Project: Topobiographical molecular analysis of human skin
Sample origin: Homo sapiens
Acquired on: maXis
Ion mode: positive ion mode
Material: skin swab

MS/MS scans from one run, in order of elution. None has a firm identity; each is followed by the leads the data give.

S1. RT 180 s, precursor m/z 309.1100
291.099 / 100.00 <C19H15O3+ (loss of H2O)>
307.150 / 95.46
211.073 / 52.93 <C14H11O2+ (loss of C5H6O2)>
263.108 / 41.55 <C18H15O2+ (loss of CH2O2)>
309.114 / 22.40 <precursor>
264.108 / 17.86
307.096 / 17.86
202.076 / 17.53
193.039 / 17.21
212.081 / 15.26
245.095 / 14.61 <C18H13O+ (loss of CH2O2 + H2O)>
128.060 / 13.31
168.055 / 12.34
235.097 / 12.34
248.087 / 12.34
225.088 / 12.01 <C15H13O2+ (loss of C4H4O2)>
292.105 / 11.69
189.072 / 11.36
-> Tentative composition C19H17O4+. This scan alone may not settle the call. (p = 0.90)

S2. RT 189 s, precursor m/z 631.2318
631.235 / 100.00 <precursor>
333.163 / 15.36
107.048 / 12.62 <C7H7O+>
151.037 / 12.62
301.101 / 11.26
357.179 / 10.92 <C23H26NaO2+>
121.104 / 9.90
421.912 / 9.90
513.302 / 9.90
531.312 / 9.56
287.058 / 9.22 <C8H15O11+>
290.077 / 9.22
374.136 / 9.22
205.115 / 8.87
298.161 / 8.87
449.527 / 8.87
597.936 / 8.87
195.067 / 8.53
-> Likely formula C30H40O13 ([M+Na]+, ion C30H40NaO13+). Another ion of the same compound would help confirm this. (p = 0.82)

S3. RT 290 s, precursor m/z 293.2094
275.200 / 100.00 <C18H27O2+ (loss of H2O)>
293.207 / 38.77 <precursor>
276.207 / 36.08
257.189 / 23.38 <C18H25O+ (loss of 2 H2O)>
107.049 / 18.93 <C7H7O+ (loss of C11H22O2)>
191.145 / 18.64
149.094 / 18.35 <C10H13O+ (loss of C8H16O2)>
223.132 / 17.16 <C13H19O3+ (loss of C5H10)>
107.084 / 16.56 <C8H11+ (loss of C10H18O3)>
123.115 / 16.27 <C9H15+ (loss of C9H14O3)>
169.120 / 15.38 <C10H17O2+ (loss of C8H12O)>
135.078 / 15.09 <C9H11O+ (loss of C9H18O2)>
147.116 / 15.09 <C11H15+ (loss of C7H14O3)>
109.100 / 13.90 <C8H13+ (loss of C10H16O3)>
163.108 / 13.61
119.085 / 13.32 <C9H11+ (loss of C9H18O3)>
209.119 / 13.01
229.197 / 13.01
-> Tentative composition C18H29O3+. (p = 0.84)

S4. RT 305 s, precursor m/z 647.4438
335.219 / 100.00
337.106 / 80.76
149.058 / 22.09
333.202 / 17.14
336.221 / 14.48
145.102 / 8.95 <C11H13+>
411.272 / 7.62
387.236 / 6.09
334.206 / 5.91
338.105 / 5.91
613.356 / 5.52
309.207 / 5.33 <C18H29O4+>
365.134 / 5.33
434.430 / 5.33
246.109 / 5.14
433.275 / 5.14
614.369 / 5.14
187.110 / 4.95
-> Tentative composition C36H64NaO8+. This scan alone may not settle the call. (p = 0.83)

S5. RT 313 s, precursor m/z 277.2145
277.217 / 100.00 <precursor>
259.210 / 18.16
149.131 / 15.73 <C11H17+ (loss of C7H12O2)>
135.116 / 15.01 <C10H15+ (loss of C8H14O2)>
260.206 / 14.28
235.169 / 12.35 <C15H23O2+ (loss of C3H6)>
107.086 / 11.62 <C8H11+ (loss of C10H18O2)>
231.207 / 10.66 <C17H27+ (loss of CH2O2)>
249.220 / 10.17 <C17H29O+ (loss of CO)>
121.101 / 9.69 <C9H13+ (loss of C9H16O2)>
136.119 / 9.44
137.131 / 9.44 <C10H17+ (loss of C8H12O2)>
217.197 / 8.47
241.194 / 8.47 <C18H25+ (loss of 2 H2O)>
133.065 / 6.29 <C9H9O+ (loss of C9H20O)>
147.115 / 6.29 <C11H15+ (loss of C7H14O2)>
128.058 / 6.05
143.085 / 6.05 <C11H11+ (loss of C7H18O2)>
-> Tentative composition C18H29O2+. (p = 0.86)

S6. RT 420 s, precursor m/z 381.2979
289.252 / 100.00 <C20H33O+ (loss of C3H8O3)>
271.239 / 32.59 <C20H31+ (loss of C3H10O4)>
290.257 / 19.17
381.295 / 18.85 <precursor>
272.244 / 17.90
145.098 / 15.98
93.068 / 13.42 <C7H9+>
161.133 / 12.78 <C12H17+>
191.178 / 12.78 <C14H23+ (loss of C9H18O4)>
207.171 / 12.78 <C14H23O+ (loss of C9H18O3)>
196.127 / 12.46
179.143 / 12.14 <C12H19O+>
233.188 / 11.82 <C16H25O+ (loss of C7H16O3)>
177.165 / 10.86 <C13H21+>
153.090 / 10.22 <C9H13O2+>
95.086 / 9.58 <C7H11+>
109.098 / 8.62
178.120 / 8.62
-> Tentative composition C23H41O4+. (p = 0.60)
